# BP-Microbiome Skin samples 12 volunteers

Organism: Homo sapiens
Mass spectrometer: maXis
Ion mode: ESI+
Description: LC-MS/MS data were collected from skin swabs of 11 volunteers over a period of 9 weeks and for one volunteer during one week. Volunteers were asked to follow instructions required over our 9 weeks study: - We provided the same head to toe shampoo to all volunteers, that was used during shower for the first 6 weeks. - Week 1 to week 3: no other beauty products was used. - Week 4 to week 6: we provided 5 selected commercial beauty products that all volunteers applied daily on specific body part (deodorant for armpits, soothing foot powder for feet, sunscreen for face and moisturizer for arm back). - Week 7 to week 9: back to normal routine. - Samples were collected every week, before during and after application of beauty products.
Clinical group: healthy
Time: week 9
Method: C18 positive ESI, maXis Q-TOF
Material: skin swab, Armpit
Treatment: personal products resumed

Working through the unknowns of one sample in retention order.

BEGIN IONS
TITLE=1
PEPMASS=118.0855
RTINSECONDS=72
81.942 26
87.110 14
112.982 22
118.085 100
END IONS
Tentative composition C5H12NO2+.

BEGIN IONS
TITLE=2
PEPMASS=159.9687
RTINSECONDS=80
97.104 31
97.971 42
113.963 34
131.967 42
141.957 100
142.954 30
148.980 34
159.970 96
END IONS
Losses from the precursor: CH2O2 to 113.963. Tentative composition C4H2NO4S+. A better scan would help confirm this.

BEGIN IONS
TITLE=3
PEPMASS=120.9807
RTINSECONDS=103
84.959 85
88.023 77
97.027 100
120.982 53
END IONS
Reads as inorganic or metal-containing ion. A better scan would help confirm this.

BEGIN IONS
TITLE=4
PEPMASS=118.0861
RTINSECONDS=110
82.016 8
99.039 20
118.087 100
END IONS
Tentative composition C5H12NO2+. A better scan would help confirm this.

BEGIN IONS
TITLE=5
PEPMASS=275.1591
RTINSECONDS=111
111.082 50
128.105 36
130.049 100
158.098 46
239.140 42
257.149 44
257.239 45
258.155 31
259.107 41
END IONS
Losses from the precursor: H2O to 257.149. C12H23N2O5+; most likely C12H22N2O5 as [M+H]+. No structure assigned. A better scan would help confirm this.

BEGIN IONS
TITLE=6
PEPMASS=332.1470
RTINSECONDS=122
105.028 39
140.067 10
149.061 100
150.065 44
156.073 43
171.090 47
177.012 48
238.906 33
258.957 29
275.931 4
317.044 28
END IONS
Tentative composition C18H22NO5+. A better scan would help confirm this. Much of the strong signal is not assigned to this ion.

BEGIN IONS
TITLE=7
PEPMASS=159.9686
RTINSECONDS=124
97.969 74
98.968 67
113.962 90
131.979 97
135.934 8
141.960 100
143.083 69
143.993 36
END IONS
Reads as inorganic or metal-containing ion.

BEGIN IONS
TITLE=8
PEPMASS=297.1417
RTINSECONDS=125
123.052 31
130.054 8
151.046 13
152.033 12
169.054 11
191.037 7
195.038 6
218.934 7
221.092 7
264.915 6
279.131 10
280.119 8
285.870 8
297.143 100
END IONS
Losses from the precursor: H2O to 279.131. Tentative composition C12H22N2NaO5+. A better scan would help confirm this.

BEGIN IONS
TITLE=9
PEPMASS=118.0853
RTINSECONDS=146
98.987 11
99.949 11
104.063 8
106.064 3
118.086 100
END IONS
The ion is C5H12NO2+. A better scan would help confirm this.

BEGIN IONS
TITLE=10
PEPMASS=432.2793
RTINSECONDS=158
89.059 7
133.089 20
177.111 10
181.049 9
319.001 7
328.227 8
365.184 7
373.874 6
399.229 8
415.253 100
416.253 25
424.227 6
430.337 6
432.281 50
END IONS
Losses from the precursor: NH3 to 415.253. Tentative composition C18H42NO10+. This ion alone may not settle the call.

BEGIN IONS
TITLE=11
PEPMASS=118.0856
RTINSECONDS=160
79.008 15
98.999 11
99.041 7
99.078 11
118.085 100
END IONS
Tentative composition C5H12NO2+.

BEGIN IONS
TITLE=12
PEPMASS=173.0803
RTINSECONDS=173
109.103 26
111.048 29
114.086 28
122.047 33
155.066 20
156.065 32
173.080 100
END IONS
Tentative composition C8H13O4+. A better scan would help confirm this.

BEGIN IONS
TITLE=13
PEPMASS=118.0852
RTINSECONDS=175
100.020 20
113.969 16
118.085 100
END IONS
The ion is C5H12NO2+. A better scan would help confirm this.

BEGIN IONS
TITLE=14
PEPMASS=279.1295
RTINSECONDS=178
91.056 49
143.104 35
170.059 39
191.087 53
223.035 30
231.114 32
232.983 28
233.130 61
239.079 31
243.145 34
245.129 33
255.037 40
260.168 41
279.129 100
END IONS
The ion is C12H20N2NaO4+. A better scan would help confirm this. Much of the strong signal is not assigned to this ion.

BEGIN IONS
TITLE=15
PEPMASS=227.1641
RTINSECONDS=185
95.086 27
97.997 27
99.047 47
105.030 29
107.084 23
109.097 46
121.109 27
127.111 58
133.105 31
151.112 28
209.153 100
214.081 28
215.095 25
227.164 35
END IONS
Losses from the precursor: H2O to 209.153. Fragments: 209.153 C13H21O2+, 151.112 C10H15O+, 127.111 C8H15O+, 95.086 C7H11+. The ion is C13H23O3+. Much of the strong signal is not assigned to this ion.

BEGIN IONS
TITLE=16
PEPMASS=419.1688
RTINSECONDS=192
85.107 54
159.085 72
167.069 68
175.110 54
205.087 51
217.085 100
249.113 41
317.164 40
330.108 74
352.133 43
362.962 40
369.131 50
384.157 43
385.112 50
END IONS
Fragment formulas: 369.131 C21H21O6+, 217.085 C13H13O3+, 205.087 C12H13O3+, 167.069 C9H11O3+. Tentatively syringaresinol, COc1cc(C2OCC3C(c4cc(OC)c(O)c(OC)c4)OCC23)cc(OC)c1O (C22H26O8, [M+H]+). Much of the strong signal is not assigned to this ion.

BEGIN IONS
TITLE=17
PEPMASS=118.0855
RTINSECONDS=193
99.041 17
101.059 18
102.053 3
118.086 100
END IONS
Losses from the precursor: NH3 to 101.059. Tentative composition C5H12NO2+.

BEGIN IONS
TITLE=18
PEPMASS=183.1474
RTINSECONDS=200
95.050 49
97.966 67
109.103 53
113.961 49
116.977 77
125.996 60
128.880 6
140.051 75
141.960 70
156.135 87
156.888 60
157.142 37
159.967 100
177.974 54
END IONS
Losses from the precursor: HCN to 156.135. The ion is C10H19N2O+. A better scan would help confirm this. Much of the strong signal is not assigned to this ion.

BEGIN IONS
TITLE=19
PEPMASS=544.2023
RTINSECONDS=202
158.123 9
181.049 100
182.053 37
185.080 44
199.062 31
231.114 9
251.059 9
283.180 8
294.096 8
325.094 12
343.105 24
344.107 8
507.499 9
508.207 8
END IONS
Fragment formulas: 199.062 C9H11O5+, 185.080 C9H13O4+, 181.049 C9H9O4+. C24H34NO13+; most likely C24H30O13 as [M+NH4]+. No structure assigned.
Structure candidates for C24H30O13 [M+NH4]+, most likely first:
COc1cc(C(=O)OCC2OC(Oc3cc(OC)c(OC)c(OC)c3)C(O)C(O)C2O)cc(OC)c1O 29%
COc1cc(OC)c(OC2OC(COC(=O)c3cc(OC)c(O)c(OC)c3)C(O)C(O)C2O)c(OC)c1 (in silico) 3%
something else 68%

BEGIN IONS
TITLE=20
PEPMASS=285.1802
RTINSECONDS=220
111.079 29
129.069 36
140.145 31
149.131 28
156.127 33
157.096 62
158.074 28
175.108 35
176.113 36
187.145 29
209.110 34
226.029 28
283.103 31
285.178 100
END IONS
The ion is C14H25N2O4+. A better scan would help confirm this.

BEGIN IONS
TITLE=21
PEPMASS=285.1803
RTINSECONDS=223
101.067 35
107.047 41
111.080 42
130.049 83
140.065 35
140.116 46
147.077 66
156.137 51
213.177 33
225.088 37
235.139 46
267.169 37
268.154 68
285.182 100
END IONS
Losses from the precursor: NH3 to 268.154, H2O to 267.169, C5H7NO3 to 156.137. Fragment formulas: 268.154 C14H22NO4+, 156.137 C9H18NO+, 147.077 C5H11N2O3+, 130.049 C5H8NO3+. C14H25N2O4+; most likely C14H24N2O4 as [M+H]+. No structure assigned.

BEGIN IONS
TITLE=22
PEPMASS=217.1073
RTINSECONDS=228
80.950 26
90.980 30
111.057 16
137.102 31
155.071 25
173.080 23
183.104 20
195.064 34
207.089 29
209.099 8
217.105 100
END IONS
Tentative composition C10H17O5+. This ion alone may not settle the call. Much of the strong signal is not assigned to this ion.

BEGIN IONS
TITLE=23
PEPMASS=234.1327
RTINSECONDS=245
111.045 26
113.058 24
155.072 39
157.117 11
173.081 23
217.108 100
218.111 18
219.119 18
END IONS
Peaks explained: 217.108 C10H17O5+, 111.045 C6H7O2+. Likely Lactone G (AA-DEG), O=C1CCCCC(=O)OCCOCCO1 (C10H16O5, [M+NH4]+).
Structure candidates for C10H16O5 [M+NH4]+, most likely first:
Lactone G (AA-DEG), O=C1CCCCC(=O)OCCOCCO1 81%
something else 19%

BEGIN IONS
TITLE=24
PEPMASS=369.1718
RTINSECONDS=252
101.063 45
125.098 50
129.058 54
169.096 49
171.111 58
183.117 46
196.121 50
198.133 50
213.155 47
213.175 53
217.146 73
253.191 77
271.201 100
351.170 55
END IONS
The ion is C19H29O5S+. A better scan would help confirm this. Much of the strong signal is not assigned to this ion.

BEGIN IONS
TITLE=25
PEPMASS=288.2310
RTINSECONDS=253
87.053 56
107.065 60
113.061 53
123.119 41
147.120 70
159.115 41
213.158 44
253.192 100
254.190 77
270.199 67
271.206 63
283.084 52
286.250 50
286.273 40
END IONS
Losses from the precursor: H2O + NH3 to 253.192. Tentative composition C19H30NO+. A better scan would help confirm this. Much of the strong signal is not assigned to this ion.

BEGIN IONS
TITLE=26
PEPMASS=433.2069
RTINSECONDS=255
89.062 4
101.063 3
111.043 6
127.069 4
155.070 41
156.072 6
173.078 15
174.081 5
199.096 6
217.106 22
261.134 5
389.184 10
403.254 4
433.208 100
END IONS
Tentative composition C20H33O10+. This ion alone may not settle the call.

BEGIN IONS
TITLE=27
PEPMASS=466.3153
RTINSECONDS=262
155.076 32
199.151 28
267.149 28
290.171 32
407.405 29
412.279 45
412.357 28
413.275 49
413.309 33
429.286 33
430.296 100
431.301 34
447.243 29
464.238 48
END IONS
Losses from the precursor: 2 H2O to 430.296. Tentative composition C26H44NO6+. Much of the strong signal is not assigned to this ion.

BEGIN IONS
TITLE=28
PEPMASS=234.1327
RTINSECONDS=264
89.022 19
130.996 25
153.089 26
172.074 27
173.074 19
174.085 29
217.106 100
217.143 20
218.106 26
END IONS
Losses from the precursor: NH3 to 217.106. The ion is C10H20NO5+. A better scan would help confirm this.

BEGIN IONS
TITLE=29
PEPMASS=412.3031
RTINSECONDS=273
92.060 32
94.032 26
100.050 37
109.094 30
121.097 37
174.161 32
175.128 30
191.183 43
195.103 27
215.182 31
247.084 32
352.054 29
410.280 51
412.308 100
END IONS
Tentative composition C23H42NO5+. A better scan would help confirm this. Much of the strong signal is not assigned to this ion.
